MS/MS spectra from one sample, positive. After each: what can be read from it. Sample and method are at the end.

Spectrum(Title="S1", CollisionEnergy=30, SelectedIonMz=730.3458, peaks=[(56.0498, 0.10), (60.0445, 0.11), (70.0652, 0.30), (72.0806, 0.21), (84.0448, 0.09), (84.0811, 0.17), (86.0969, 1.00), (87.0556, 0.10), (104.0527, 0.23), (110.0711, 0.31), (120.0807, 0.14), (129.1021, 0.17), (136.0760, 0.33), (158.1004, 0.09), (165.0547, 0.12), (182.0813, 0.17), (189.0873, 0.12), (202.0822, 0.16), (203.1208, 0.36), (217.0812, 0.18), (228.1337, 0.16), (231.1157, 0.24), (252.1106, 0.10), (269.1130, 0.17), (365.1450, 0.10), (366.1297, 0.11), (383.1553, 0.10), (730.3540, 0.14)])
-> Small ions: 136.0760 C8H10NO+, 129.1021 C6H13N2O+, 120.0807 C8H10N+, 110.0711 C5H8N3+, 87.0556 C3H7N2O+, 86.0969 C5H12N+, 84.0811 C5H10N+, 84.0448 C4H6NO+, 72.0806 C4H10N+, 70.0652 C4H8N+, 60.0445 C2H6NO+, 56.0498 C3H6N+. Possible markers: 136.0760 (tyrosine immonium), 110.0711 (histidine immonium), 86.0969 (leucine or isoleucine immonium). Tentative formulas, best first: C40H52N5O4S2+ 0.29. The spectrum may be mixed. Eluted at 538 s.

Spectrum(Title="S2", CollisionEnergy=30, SelectedIonMz=307.1652, Z="1+", peaks=[(57.0701, 0.07, "C4H9+"), (70.0651, 0.10, "C4H8N+"), (72.0805, 0.07, "C4H10N+"), (81.0702, 0.08, "C6H9+"), (84.0814, 0.10, "C5H10N+"), (86.0969, 0.09, "C5H12N+"), (96.0368, 0.09), (106.9983, 0.36), (124.0754, 0.26, "C7H10NO+ loss of C9H13NO3"), (138.0909, 0.30, "C8H12NO+ loss of C8H11NO3"), (142.0865, 0.48, "C7H12NO2+ loss of C9H11NO2"), (145.0435, 0.48), (152.0705, 0.20, "C8H10NO2+ loss of C8H13NO2"), (157.0433, 1.00), (157.1096, 0.11), (164.0705, 1.00, "C9H10NO2+ loss of C7H13NO2"), (173.0376, 0.24), (178.0358, 0.14), (182.0811, 0.34, "C9H12NO3+ loss of C7H11NO"), (184.0967, 0.31, "C9H14NO3+ loss of C7H9NO"), (205.0470, 0.19), (278.9069, 0.08), (289.1534, 0.18)])
-> Ion formula C16H23N2O4+; adduct and structure open. This scan alone may not settle the call. Estimated probability 0.97. The spectrum may be mixed. Eluted at 538 s.

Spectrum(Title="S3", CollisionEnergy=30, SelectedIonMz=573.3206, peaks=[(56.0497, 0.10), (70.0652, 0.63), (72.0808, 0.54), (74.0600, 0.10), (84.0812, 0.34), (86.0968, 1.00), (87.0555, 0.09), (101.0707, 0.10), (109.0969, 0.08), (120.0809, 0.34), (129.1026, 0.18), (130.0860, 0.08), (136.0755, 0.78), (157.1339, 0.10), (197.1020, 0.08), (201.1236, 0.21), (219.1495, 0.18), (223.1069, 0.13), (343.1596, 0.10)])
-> Small ions: 157.1339 C8H17N2O+, 136.0755 C8H10NO+, 130.0860 C6H12NO2+, 129.1026 C6H13N2O+, 120.0809 C8H10N+, 101.0707 C4H9N2O+, 87.0555 C3H7N2O+, 86.0968 C5H12N+, 84.0812 C5H10N+, 74.0600 C3H8NO+, 72.0808 C4H10N+, 70.0652 C4H8N+, 56.0497 C3H6N+. Possible markers: 136.0755 (tyrosine immonium), 120.0809 (phenylalanine immonium), 86.0968 (leucine or isoleucine immonium). Tentative formulas, best first: C28H49N2O8S+ 0.33. Eluted at 538 s.

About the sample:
Mass spectrometer: Thermo Q Exactive Orbitrap
Sample: run type: pooled QC; chromatography: Reversed phase; Thermo Hypersil GOLD aQ (100 x 2.1mm,1.9um); material: Feces
Data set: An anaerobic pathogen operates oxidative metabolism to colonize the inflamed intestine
